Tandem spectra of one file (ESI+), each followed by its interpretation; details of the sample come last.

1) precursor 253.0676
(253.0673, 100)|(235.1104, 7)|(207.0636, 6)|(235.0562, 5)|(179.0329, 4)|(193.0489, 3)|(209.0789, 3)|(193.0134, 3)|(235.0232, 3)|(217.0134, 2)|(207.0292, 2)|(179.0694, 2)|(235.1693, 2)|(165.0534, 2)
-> Tentative composition C10H14NaO6+. This scan alone may not settle the call. Observed at 80 s.

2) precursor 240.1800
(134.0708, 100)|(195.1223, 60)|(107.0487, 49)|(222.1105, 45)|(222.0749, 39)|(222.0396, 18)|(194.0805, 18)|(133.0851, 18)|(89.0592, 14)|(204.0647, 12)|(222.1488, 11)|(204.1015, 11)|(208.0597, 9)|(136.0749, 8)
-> Ion formula C10H26NO5+; adduct and structure open. This scan alone may not settle the call. Observed at 85 s.

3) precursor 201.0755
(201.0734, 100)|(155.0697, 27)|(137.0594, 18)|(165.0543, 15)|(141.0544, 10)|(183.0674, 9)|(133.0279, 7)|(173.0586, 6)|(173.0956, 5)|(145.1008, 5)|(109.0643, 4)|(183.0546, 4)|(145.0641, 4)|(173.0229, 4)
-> Tentative formulas, best first: C9H13O5+ (57% of fragment height). The first would be C9H12O5 as [M+H]+. Under C9H13O5+: fragments: 165.0543 C9H9O3+, 155.0697 C8H11O3+, 141.0544 C7H9O3+, 137.0594 C8H9O2+, 133.0279 C8H5O2+, 109.0643 C7H9O+. Neutral losses: 2 H2O to 165.0543, CH2O2 to 155.0697, C2H4O2 to 141.0544, CH2O2 + H2O to 137.0594. Observed at 86 s.

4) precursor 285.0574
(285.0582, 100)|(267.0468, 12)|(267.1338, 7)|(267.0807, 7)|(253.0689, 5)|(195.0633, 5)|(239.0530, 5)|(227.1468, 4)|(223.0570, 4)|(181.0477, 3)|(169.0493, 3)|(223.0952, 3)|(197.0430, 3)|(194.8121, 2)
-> Likely formula C10H14O8 ([M+Na]+, ion C10H14NaO8+). Observed at 88 s.

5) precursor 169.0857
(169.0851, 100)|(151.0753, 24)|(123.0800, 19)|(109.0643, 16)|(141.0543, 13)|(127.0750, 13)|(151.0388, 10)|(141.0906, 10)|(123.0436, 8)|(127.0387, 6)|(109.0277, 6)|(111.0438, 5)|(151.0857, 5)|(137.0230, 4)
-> Neutral losses: H2O to 151.0753, C2H4 to 141.0543, CH2O2 to 123.0800, C2H4O2 to 109.0643. Small ions: 141.0906 C8H13O2+, 141.0543 C7H9O3+, 127.0750 C7H11O2+, 127.0387 C6H7O3+, 123.0800 C8H11O+, 123.0436 C7H7O2+, 111.0438 C6H7O2+, 109.0643 C7H9O+, 109.0277 C6H5O2+. Observed at 89 s.

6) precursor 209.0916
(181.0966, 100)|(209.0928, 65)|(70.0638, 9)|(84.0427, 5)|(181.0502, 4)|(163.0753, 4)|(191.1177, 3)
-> Tentative formulas, best first: C10H13N2O3+ (40% of fragment height). The first would be C10H12N2O3 as [M+H]+. Neutral losses: CO to 181.0966. Observed at 93 s.

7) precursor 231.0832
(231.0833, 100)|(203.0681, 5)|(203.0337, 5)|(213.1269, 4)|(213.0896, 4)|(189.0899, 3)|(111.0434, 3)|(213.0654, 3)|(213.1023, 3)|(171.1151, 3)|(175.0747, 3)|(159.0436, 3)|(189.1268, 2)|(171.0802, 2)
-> Tentative composition C8H16NaO6+. This ion alone may not settle the call. Observed at 102 s.

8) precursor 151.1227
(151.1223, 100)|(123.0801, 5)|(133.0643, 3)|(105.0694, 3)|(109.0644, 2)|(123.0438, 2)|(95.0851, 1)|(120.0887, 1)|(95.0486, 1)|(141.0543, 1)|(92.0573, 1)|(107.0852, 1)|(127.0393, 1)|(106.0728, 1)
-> Small ions: 107.0852 C8H11+, 105.0694 C8H9+, 95.0851 C7H11+. Observed at 111 s.

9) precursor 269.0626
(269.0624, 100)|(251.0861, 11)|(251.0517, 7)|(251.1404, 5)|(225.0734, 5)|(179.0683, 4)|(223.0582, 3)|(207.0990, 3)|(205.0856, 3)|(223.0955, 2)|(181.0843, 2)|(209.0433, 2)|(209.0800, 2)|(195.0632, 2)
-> Likely formula C10H14O7 ([M+Na]+, ion C10H14NaO7+). Observed at 116 s.

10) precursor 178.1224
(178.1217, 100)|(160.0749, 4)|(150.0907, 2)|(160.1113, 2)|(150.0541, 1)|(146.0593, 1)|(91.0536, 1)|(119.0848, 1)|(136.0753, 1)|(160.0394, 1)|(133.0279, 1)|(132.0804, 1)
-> Likely formula C11H15NO ([M+H]+, ion C11H16NO+). Observed at 116 s.

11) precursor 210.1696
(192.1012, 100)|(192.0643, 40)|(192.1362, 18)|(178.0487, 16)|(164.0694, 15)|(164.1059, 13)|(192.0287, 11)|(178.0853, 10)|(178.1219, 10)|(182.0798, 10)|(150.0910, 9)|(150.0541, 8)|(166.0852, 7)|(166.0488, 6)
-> Tentative composition C9H24NO4+. This ion alone may not settle the call. Observed at 117 s.

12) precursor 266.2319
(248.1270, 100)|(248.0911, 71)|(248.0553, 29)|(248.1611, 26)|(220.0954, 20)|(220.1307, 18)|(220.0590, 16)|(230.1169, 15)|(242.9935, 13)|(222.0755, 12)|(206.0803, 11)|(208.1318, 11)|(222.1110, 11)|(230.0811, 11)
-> No confident match or formula. Observed at 119 s.

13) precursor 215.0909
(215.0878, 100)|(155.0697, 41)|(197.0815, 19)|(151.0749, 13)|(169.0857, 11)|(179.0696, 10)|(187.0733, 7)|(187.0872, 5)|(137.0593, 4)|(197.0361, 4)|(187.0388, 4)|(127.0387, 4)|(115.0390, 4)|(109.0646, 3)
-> Neutral losses: 2 H2O to 179.0696, CH2O2 to 169.0857, C2H4O2 to 155.0697, CH2O2 + H2O to 151.0749. Small ions: 169.0857 C9H13O3+, 155.0697 C8H11O3+, 151.0749 C9H11O2+, 137.0593 C8H9O2+, 127.0387 C6H7O3+, 115.0390 C5H7O3+, 109.0646 C7H9O+. Observed at 131 s.

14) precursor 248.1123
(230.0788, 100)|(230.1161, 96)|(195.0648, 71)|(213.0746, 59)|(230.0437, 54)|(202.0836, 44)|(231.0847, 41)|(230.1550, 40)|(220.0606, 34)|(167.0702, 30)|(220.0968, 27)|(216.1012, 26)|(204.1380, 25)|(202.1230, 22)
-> Tentative composition C10H18NO6+. Observed at 132 s.

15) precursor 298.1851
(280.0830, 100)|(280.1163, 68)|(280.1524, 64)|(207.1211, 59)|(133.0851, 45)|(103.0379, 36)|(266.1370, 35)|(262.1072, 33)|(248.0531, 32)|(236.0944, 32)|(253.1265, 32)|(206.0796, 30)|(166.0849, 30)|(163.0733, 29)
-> Ion formula C12H28NO7+; adduct and structure open. This scan alone may not settle the call. Observed at 136 s.

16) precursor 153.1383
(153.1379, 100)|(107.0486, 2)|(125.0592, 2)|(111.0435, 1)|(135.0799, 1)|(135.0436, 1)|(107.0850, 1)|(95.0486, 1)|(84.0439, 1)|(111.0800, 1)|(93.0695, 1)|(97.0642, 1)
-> Tentative composition C9H17N2+. This ion alone may not settle the call. Observed at 137 s.

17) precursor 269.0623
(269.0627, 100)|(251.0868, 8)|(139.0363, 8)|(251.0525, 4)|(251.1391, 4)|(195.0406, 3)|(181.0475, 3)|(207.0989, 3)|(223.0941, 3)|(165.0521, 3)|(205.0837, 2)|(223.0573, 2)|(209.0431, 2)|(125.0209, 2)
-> Likely formula C10H14O7 ([M+Na]+, ion C10H14NaO7+). Observed at 141 s.

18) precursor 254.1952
(209.1375, 100) (C9H21O5+ (loss of C2H7N))|(103.0748, 45) (C5H11O2+)|(194.0787, 36)|(236.0902, 31)|(236.1254, 30)|(133.0852, 25) (C6H13O3+)|(89.0592, 17) (C4H9O2+)|(236.1614, 17)|(208.0979, 17)|(147.1011, 16)|(222.0753, 15)|(236.0525, 12)|(194.0451, 10)|(208.0604, 9)
-> Likely formula C11H24O5 ([M+NH4]+, ion C11H28NO5+). Likely class: Organooxygen compounds. This scan alone may not settle the call. (p = 0.72). Observed at 155 s.
Chance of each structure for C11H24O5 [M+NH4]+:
1-[2-[2-(2-ethoxyethoxy)ethoxy]ethoxy]-2-methoxyethane, CCOCCOCCOCCOCCOC: 0.15
something else: 0.85

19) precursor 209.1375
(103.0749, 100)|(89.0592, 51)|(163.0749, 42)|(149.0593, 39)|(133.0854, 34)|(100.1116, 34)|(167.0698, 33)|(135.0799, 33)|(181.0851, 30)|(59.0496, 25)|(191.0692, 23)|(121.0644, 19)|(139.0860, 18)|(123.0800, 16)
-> Likely COCCOCCOCCOCCO (C9H20O5, [M+H]+). Observed at 156 s.

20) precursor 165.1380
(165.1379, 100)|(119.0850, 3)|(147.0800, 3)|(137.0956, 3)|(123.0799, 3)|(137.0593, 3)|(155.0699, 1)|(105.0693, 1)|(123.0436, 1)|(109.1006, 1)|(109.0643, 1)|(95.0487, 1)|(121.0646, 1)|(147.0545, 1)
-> Small ions: 119.0850 C9H11+, 109.1006 C8H13+, 105.0693 C8H9+. Observed at 157 s.

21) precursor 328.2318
(133.0854, 100) (C6H13O3+)|(283.1741, 88) (C12H27O7+ (loss of C2H7N))|(89.0592, 74) (C4H9O2+)|(177.1115, 34) (C8H17O4+)|(239.1483, 10) (C10H23O6+ (loss of C4H11NO))|(195.1220, 9) (C8H19O5+)|(107.0698, 6) (C4H11O3+)|(151.0958, 4)|(237.0784, 3)
-> [M+NH4]+ of C14H30O7; best candidate, uncertain: CCOCCOCCOCCOCCOCCOCCO. (p = 0.63). Observed at 159 s.
Chance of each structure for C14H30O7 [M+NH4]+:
CCOCCOCCOCCOCCOCCOCCO: 0.63
something else: 0.37

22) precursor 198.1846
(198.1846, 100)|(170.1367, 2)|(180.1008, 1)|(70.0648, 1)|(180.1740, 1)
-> Tentative composition C12H24NO+. Observed at 159 s.

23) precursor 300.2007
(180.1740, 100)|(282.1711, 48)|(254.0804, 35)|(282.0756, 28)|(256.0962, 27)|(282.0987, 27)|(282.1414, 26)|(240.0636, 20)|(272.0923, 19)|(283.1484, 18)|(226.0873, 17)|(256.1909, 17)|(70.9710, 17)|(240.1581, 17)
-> Ion formula C12H30NO7+; adduct and structure open. This scan alone may not settle the call. Observed at 160 s.

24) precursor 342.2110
(103.0385, 100) (C4H7O3+)|(133.0855, 61) (C6H13O3+)|(89.0592, 57) (C4H9O2+)|(297.1536, 57) (C12H25O8+ (loss of C2H7N))|(131.0700, 50) (C6H11O3+)|(175.0955, 35) (C8H15O4+)|(87.0435, 34) (C4H7O2+)|(177.1115, 33) (C8H17O4+)|(269.1595, 27)|(251.0948, 27)|(251.1477, 25) (C11H23O6+ (loss of C3H9NO2))|(163.0956, 24) (C7H15O4+)|(324.1090, 21)|(147.0644, 19) (C6H11O4+)
-> [M+NH4]+ of C14H28O8; a weak lead is CCOC(=O)COCCOCCOCCOCCOCCO or something close to it. (p = 0.51). Observed at 161 s.
Chance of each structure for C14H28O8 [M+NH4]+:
CCOC(=O)COCCOCCOCCOCCOCCO: 0.42
something else: 0.58

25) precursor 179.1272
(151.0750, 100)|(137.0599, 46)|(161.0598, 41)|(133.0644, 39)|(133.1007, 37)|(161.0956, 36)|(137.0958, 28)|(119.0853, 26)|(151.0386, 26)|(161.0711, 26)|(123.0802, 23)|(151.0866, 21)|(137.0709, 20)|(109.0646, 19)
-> Ion formula C8H19O4+; adduct and structure open. This scan alone may not settle the call. Observed at 166 s.

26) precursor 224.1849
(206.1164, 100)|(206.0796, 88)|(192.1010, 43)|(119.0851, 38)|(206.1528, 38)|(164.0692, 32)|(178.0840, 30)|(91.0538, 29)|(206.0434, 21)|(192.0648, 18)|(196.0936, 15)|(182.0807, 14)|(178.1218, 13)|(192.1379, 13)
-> No confident match or formula. Observed at 166 s.

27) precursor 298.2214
(253.1638, 100) (C11H25O6+ (loss of C2H7N))|(103.0749, 71) (C5H11O2+)|(133.0854, 52) (C6H13O3+)|(147.1011, 38) (C7H15O3+)|(89.0592, 31) (C4H9O2+)|(177.1117, 14)|(178.0967, 11)|(280.1185, 11)|(280.0856, 10)|(154.0854, 9) (C8H12NO2+)|(121.0646, 8) (C8H9O+)|(280.1921, 8)|(59.0494, 8) (C3H7O+)|(280.1489, 7)
-> Likely formula C13H28O6 ([M+NH4]+, ion C13H32NO6+). Likely class: Organooxygen compounds. (p = 0.89). Observed at 176 s.

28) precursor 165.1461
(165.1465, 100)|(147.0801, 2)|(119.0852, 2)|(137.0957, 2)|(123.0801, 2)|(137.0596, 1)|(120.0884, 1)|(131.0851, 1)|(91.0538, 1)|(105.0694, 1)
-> Ion formula C11H18N+; adduct and structure open. What was isolated is the M+1 isotope of that ion. Observed at 177 s.

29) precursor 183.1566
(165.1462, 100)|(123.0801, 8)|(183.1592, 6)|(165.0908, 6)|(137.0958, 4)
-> Neutral losses: H2O to 165.1462. Observed at 179 s.

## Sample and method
Source given for the study: environmental samples
MS platform: LTQ Orbitrap Elite
Material: sea spray aerosol on filter
Project: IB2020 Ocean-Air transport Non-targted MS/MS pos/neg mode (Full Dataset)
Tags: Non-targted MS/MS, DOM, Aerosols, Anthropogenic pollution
